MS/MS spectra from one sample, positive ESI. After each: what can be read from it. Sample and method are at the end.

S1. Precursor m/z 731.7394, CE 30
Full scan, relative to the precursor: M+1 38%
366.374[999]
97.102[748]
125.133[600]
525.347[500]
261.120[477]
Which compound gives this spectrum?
A weak lead: FA 24:1 amide, C24H47NO, [2M+H]+. This ion alone may not settle the call. Elutes at 29.4 min.
Peak formulas, by exact mass: 97.102 C7H13+; 125.133 C9H17+; 366.374 C24H48NO+

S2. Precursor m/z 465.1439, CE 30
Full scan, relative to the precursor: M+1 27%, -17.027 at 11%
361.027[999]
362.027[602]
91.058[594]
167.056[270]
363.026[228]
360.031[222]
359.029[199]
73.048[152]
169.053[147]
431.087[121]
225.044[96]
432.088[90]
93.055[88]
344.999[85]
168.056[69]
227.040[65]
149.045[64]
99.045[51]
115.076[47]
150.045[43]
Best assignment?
No formula scored well. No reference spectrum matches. Elutes at 29.4 min.

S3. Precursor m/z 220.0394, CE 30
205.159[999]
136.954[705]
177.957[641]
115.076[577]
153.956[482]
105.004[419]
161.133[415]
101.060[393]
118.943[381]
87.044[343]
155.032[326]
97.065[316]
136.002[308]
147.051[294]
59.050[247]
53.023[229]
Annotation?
No formula scored well. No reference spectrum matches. Elutes at 29.5 min.

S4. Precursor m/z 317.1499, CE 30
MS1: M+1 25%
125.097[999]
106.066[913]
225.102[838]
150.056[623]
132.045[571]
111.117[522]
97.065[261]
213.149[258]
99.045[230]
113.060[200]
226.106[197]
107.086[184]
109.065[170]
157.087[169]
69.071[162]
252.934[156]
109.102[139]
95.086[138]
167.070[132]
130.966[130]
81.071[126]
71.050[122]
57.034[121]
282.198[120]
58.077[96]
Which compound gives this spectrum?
No formula scored well. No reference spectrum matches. Elutes at 29.5 min.

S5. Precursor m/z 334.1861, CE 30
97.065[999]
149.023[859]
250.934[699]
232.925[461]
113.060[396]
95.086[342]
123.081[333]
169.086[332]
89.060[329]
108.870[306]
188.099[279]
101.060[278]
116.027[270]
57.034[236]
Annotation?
No formula scored well. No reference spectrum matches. Elutes at 29.5 min.

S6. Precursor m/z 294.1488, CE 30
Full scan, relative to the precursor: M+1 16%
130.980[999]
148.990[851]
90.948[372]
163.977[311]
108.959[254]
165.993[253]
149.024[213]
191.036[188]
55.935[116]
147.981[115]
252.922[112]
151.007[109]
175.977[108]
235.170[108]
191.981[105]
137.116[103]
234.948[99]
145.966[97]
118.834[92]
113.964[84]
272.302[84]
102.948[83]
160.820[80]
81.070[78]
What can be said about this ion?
Probably not a sample metabolite as such: iron adduct ion, FeC12H30O4+. Elutes at 29.5 min.

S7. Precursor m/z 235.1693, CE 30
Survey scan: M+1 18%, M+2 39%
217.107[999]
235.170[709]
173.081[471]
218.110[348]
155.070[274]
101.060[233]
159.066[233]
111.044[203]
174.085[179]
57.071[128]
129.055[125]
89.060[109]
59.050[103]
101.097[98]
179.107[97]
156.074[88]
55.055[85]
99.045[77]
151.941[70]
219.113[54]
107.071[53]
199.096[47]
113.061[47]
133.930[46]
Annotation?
Best ion formula, uncertain: C15H23O2+. The call may need more than this one scan. Some main peaks are unassigned, so the spectrum may be mixed. Elutes at 29.5 min.

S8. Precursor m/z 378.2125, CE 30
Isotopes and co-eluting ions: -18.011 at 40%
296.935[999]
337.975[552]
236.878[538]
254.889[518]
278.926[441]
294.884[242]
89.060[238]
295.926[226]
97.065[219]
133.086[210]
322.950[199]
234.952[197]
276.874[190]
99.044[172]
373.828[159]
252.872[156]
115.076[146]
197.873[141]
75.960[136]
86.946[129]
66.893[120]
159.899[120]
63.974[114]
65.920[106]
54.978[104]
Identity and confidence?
No formula scored well. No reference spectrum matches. Elutes at 29.6 min.

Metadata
Source given for the study: Reticulitermes speratus
MS platform: Q Exactive
Sample metadata: isolate: QF_MT552; tissue: Queen food; organism: Reticulitermes speratus
